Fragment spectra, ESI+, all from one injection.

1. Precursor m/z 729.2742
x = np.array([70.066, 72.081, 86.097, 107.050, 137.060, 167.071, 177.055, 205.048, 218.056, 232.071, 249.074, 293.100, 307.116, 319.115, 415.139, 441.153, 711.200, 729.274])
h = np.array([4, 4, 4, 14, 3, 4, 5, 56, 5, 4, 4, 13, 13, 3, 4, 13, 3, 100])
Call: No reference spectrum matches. Formula: undetermined. Fragments with one fitting formula: 107.050 C7H7O+, 86.097 C5H12N+, 72.081 C4H10N+, 70.066 C4H8N+. tR 10.2 min.

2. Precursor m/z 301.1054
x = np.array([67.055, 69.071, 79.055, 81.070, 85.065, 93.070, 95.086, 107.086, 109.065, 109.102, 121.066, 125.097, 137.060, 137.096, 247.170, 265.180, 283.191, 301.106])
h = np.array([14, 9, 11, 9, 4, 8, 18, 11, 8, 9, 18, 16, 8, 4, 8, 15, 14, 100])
label = ["C5H7+", "C5H9+", "C6H7+", "C6H9+", "C5H9O+", "C7H9+", "C7H11+", "C8H11+ loss of C4H11KO6", "C7H9O+ loss of C5H13KO5", "C8H13+ loss of C4H9KO6", "C8H9O+ loss of C4H13KO5", "C8H13O+ loss of C4H9KO5", "C8H9O2+ loss of C4H13KO4", "C9H13O+ loss of C3H9KO5", "", "", "", "C12H22KO6+ precursor"]
Call: Tentatively the lipid MG 9:1;O2 (C12H22O6, [M+K]+). Another ion of the same compound would help confirm this. (p = 0.67). tR 10.2 min.

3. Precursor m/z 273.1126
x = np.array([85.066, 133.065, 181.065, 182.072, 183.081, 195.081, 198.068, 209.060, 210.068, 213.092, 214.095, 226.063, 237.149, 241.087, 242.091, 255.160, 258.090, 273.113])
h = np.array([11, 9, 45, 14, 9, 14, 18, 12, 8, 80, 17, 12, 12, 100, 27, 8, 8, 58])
label = ["C5H9O+ loss of C11H8O3", "C9H9O+ loss of C7H8O3", "C13H9O+ loss of C3H8O3", "", "C13H11O+ loss of C3H6O3", "C14H11O+ loss of C2H6O3", "C13H10O2+•", "C14H9O2+ loss of C2H8O2", "", "C14H13O2+ loss of C2H4O2", "", "", "", "C15H13O3+ loss of CH4O", "", "", "", "C16H17O4+ precursor"]
Call: C16H17O4+; most likely C16H16O4 as [M+H]+. No structure assigned. (p = 0.87). tR 10.2 min.

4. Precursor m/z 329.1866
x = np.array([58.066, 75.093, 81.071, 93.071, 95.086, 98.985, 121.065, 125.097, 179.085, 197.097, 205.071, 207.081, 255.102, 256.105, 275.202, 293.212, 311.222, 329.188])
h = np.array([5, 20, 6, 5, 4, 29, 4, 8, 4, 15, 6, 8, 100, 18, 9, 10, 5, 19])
label = ["C3H8N+", "C3H11N2+", "C6H9+", "C7H9+", "C7H11+", "", "C8H9O+", "C8H13O+", "", "C14H13O+ loss of C5H12N2O2", "", "", "C16H15O3+ loss of C3H10N2", "", "", "", "", "C19H25N2O3+ precursor"]
Call: C19H25N2O3+; most likely C19H24N2O3 as [M+H]+. No structure assigned. (p = 0.77). tR 10.2 min.

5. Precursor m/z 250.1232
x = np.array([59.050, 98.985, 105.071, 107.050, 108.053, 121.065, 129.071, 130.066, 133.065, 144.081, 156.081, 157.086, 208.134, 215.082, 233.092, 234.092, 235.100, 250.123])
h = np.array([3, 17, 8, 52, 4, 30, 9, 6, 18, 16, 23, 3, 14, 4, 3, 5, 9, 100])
label = ["C3H7O+ loss of C14H9N", "", "C8H9+ loss of C9H7NO", "C7H7O+ loss of C10H9N", "", "C8H9O+ loss of C9H7N", "C10H9+ loss of C7H7NO", "C9H8N+ loss of C8H8O", "C9H9O+ loss of C8H7N", "C10H10N+ loss of C7H6O", "C11H10N+ loss of C6H6O", "", "", "", "", "C16H12NO+ loss of CH4", "C16H13NO+•", "C17H16NO+ precursor"]
Call: C17H16NO+; most likely C17H15NO as [M+H]+. No structure assigned. (p = 0.82). tR 10.2 min.

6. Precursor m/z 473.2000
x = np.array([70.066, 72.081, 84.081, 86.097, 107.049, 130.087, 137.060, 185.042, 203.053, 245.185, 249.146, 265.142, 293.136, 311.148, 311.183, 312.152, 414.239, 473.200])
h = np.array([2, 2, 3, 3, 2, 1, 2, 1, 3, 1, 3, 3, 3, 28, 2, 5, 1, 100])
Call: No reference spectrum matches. Formula: undetermined. Precursor loses C6H10O5 to 311.148. Fragments with one fitting formula: 107.049 C7H7O+, 86.097 C5H12N+, 84.081 C5H10N+, 72.081 C4H10N+, 70.066 C4H8N+. tR 10.2 min.

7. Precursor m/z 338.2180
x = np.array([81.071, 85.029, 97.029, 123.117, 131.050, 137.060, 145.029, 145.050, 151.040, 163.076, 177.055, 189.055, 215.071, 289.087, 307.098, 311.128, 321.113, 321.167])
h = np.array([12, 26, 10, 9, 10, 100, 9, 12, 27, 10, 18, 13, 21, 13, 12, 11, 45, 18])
label = ["C6H9+", "C4H5O2+", "C5H5O2+", "C9H15+", "C9H7O+", "C8H9O2+", "C9H5O2+ loss of C6H27NO5", "C6H9O4+ loss of C9H23NO3", "C8H7O3+ loss of C7H25NO4", "C10H11O2+ loss of C5H21NO5", "C10H9O3+ loss of C5H23NO4", "", "", "", "", "", "", ""]
Call: Best ion formula, uncertain: C15H32NO7+. A better scan would help confirm this. (p = 0.72). tR 10.2 min.

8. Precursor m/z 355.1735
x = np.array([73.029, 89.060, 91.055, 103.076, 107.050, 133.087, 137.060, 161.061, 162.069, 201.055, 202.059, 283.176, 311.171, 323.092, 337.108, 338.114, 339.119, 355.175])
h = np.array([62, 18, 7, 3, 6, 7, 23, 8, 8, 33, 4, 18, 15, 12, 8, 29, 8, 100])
label = ["C3H5O2+", "C4H9O2+", "C7H7+", "C5H11O2+", "C7H7O+", "C6H13O3+", "C8H9O2+", "C10H9O2+ loss of C6H19NaO5", "C10H10O2+•", "", "", "C12H27O7+ loss of C4HNa", "", "", "", "", "", "C16H28NaO7+ precursor"]
Call: C16H28NaO7+; most likely C16H28O7 as [M+Na]+. No structure assigned. (p = 0.79). tR 10.2 min.

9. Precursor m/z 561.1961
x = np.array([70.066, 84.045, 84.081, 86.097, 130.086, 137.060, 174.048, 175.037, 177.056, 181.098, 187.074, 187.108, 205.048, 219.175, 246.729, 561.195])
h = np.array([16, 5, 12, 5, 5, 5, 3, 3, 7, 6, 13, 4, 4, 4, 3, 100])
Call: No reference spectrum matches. Formula: undetermined. Fragments with one fitting formula: 86.097 C5H12N+, 84.081 C5H10N+, 84.045 C4H6NO+, 70.066 C4H8N+. tR 10.2 min.

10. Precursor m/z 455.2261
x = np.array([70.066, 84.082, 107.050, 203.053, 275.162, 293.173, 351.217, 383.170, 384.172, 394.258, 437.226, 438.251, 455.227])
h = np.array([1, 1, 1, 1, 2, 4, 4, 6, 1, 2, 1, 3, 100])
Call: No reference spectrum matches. Formula: undetermined. Precursor loses C6H10O5 to 293.173. Fragments with one fitting formula: 107.050 C7H7O+, 84.082 C5H10N+, 70.066 C4H8N+. tR 10.2 min.

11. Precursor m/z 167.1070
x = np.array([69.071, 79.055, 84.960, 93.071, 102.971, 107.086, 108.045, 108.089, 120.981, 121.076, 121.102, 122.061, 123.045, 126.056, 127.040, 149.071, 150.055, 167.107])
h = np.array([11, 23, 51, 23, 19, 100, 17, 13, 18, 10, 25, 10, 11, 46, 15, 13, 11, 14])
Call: C10H15O2+; most likely C10H14O2 as [M+H]+. No structure assigned. tR 10.2 min.

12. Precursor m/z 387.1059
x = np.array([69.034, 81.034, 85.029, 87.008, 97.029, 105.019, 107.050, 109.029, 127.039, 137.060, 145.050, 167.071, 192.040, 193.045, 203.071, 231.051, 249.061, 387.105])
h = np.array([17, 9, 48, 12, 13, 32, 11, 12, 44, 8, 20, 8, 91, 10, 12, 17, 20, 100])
label = ["C4H5O+", "C5H5O+", "C4H5O2+", "C3H3O3+", "C5H5O2+", "C3H5O4+", "C7H7O+", "C6H5O2+", "C6H7O3+", "C8H9O2+", "C6H9O4+", "C9H11O3+", "C8H9NaO4+•", "", "C12H11O3+ loss of C6H9NaO5", "C9H11O7+ loss of C9H9NaO", "C9H13O8+ loss of C9H7Na", "C18H20NaO8+ precursor"]
Call: Best ion formula, uncertain: C18H20NaO8+. (p = 0.65). tR 10.3 min.

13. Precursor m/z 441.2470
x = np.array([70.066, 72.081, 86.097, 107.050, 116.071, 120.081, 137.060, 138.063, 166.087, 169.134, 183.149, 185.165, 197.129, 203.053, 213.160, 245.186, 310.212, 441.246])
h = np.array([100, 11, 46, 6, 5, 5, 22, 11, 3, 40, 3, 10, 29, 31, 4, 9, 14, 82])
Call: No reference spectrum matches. Formula: undetermined. Fragments with one fitting formula: 169.134 C9H17N2O+, 120.081 C8H10N+, 116.071 C5H10NO2+, 107.050 C7H7O+, 86.097 C5H12N+, 72.081 C4H10N+, 70.066 C4H8N+. tR 10.3 min.

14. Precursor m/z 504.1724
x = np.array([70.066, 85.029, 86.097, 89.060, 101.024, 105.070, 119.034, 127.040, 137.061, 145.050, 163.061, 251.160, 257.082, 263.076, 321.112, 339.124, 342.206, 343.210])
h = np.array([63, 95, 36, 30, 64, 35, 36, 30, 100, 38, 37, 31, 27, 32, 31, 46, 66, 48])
label = ["", "C4H5O2+", "", "C4H9O2+", "C4H5O3+", "C8H9+", "C4H7O4+", "C6H7O3+", "C8H9O2+", "C6H9O4+", "C6H11O5+", "", "C15H13O4+", "", "", "C20H19O5+ loss of CH11NO8", "C18H30O6+•", ""]
Call: Best ion formula, uncertain: C21H30NO13+. (p = 0.77). tR 10.3 min.

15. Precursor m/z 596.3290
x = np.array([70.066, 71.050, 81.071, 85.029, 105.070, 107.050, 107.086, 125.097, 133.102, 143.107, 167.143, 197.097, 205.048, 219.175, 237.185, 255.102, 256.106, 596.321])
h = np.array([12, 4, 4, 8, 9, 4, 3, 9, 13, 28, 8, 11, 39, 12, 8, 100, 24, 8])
label = ["", "", "", "C4H5O2+", "C8H9+", "", "", "C8H13O+", "C10H13+", "C8H15O2+", "C11H19O+", "C14H13O+", "", "C15H23O+", "", "C16H15O3+", "", ""]
Call: C27H50NO13+; most likely C27H46O13 as [M+NH4]+. No structure assigned. (p = 0.88). tR 10.3 min.

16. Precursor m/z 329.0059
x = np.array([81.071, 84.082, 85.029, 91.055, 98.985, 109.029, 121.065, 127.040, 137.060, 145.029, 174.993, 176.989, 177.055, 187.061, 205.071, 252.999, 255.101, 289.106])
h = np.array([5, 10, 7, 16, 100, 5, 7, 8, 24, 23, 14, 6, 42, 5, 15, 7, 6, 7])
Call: Best ion formula, uncertain: C9H19Cl3O4P+. What was isolated is the M+2 isotope of that ion. tR 10.3 min.

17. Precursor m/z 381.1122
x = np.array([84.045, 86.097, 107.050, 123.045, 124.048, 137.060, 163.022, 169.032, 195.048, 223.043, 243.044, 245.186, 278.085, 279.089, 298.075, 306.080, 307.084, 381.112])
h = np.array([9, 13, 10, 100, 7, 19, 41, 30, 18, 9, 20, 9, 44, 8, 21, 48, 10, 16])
label = ["C4H6NO+", "C5H12N+", "C7H7O+", "C7H7O2+", "", "C8H9O2+", "C9H7OS+", "C8H9O2S+", "C10H11O2S+ loss of C7H10N2O4", "C11H11O3S+ loss of C6H10N2O3", "C9H11N2O4S+ loss of C8H10O2", "", "C14H16NO3S+ loss of C3H5NO3", "", "C13H16NO5S+ loss of C4H5NO", "C15H16NO4S+ loss of C2H5NO2", "", "C17H21N2O6S+ precursor"]
Call: Best ion formula, uncertain: C17H21N2O6S+. (p = 0.79). tR 10.3 min.

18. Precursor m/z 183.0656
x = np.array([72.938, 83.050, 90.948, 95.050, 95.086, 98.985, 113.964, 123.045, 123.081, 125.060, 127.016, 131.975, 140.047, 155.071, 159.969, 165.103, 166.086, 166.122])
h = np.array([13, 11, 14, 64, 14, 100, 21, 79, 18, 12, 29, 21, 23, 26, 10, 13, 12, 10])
label = ["", "C5H7O+ loss of C4H4O3", "", "C6H7O+ loss of C3H4O3", "C7H11+ loss of C2O4", "", "", "C7H7O2+ loss of C2H4O2", "", "C7H9O2+ loss of C2H2O2", "", "", "C7H8O3+•", "C8H11O3+ loss of CO", "", "", "", ""]
Call: C9H11O4+; most likely C9H10O4 as [M+H]+. No structure assigned. (p = 0.94). tR 10.3 min.

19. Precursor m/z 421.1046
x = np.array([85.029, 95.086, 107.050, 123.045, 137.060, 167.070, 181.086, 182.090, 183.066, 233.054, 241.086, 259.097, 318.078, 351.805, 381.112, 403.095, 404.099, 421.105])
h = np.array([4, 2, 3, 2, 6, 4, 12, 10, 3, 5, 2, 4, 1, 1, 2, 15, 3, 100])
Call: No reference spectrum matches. Formula: undetermined. Precursor loses H2O to 403.095. Fragments with one fitting formula: 123.045 C7H7O2+, 107.050 C7H7O+, 95.086 C7H11+, 85.029 C4H5O2+. tR 10.3 min.

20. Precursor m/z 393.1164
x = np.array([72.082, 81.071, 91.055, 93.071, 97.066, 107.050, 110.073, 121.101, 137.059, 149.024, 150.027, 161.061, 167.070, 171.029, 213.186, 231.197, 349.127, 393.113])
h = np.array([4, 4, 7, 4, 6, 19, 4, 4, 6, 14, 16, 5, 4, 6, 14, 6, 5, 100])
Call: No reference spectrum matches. Formula: undetermined. Precursor loses CO2 to 349.127. Fragments with one fitting formula: 149.024 C8H5O3+, 107.050 C7H7O+, 97.066 C6H9O+, 93.071 C7H9+, 91.055 C7H7+, 81.071 C6H9+, 72.082 C4H10N+. tR 10.3 min.

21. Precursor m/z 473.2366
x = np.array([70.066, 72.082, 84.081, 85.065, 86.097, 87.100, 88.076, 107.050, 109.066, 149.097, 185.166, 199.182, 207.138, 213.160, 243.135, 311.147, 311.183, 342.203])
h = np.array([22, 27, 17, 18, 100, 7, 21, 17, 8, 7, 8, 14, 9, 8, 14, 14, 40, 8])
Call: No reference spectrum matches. Formula: undetermined. Fragments with one fitting formula: 149.097 C10H13O+, 109.066 C7H9O+, 107.050 C7H7O+, 88.076 C4H10NO+, 86.097 C5H12N+, 85.065 C5H9O+, 84.081 C5H10N+, 70.066 C4H8N+. tR 10.3 min.

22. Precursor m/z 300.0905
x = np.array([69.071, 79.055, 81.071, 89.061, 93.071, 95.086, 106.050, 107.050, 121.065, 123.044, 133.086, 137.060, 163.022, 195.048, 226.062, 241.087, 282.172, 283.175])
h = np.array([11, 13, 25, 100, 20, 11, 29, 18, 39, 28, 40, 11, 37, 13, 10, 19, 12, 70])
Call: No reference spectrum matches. Formula: undetermined. Fragments with one fitting formula: 133.086 C6H13O3+, 123.044 C7H7O2+, 121.065 C8H9O+, 107.050 C7H7O+, 106.050 C3H8NO3+, 95.086 C7H11+, 93.071 C7H9+, 89.061 C4H9O2+, 81.071 C6H9+, 79.055 C6H7+, 69.071 C5H9+. tR 10.3 min.

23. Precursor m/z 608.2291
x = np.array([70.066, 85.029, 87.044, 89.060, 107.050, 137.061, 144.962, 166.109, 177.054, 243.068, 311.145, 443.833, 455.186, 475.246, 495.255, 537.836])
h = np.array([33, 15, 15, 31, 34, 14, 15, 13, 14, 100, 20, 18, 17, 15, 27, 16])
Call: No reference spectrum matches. Formula: undetermined. Fragments with one fitting formula: 137.061 C8H9O2+, 107.050 C7H7O+, 89.060 C4H9O2+, 87.044 C4H7O2+, 70.066 C4H8N+. tR 10.3 min.

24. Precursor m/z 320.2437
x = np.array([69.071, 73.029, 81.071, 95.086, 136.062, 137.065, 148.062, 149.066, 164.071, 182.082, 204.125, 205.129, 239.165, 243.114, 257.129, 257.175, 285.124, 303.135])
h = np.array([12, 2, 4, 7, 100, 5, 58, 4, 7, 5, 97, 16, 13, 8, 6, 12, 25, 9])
label = ["C5H9+", "", "C6H9+", "C7H11+", "", "", "C5H10NO4+ loss of C11H24O", "", "", "", "C9H18NO4+ loss of C7H16O", "", "C14H23O3+ loss of C2H11NO2", "", "", "", "", ""]
Call: Best ion formula, uncertain: C16H34NO5+. A better scan would help confirm this. (p = 0.70). tR 10.3 min.

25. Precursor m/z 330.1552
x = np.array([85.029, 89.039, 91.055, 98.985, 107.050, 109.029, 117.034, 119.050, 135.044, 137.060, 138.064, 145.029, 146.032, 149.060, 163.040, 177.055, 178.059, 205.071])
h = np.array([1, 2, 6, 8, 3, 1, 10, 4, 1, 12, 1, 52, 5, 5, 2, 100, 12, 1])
label = ["", "", "C7H7+", "", "", "", "C8H5O+", "", "", "C8H9O2+ loss of C7H15NO5", "", "C9H5O2+ loss of C6H19NO5", "", "C9H9O2+ loss of C6H15NO5", "", "C10H9O3+ loss of C5H15NO4", "", ""]
Call: Best ion formula, uncertain: C15H24NO7+. (p = 0.64). tR 10.3 min.

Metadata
Source: Cyrtopodium glutiniferum
Instrument: Q Exactive Plus
Preparation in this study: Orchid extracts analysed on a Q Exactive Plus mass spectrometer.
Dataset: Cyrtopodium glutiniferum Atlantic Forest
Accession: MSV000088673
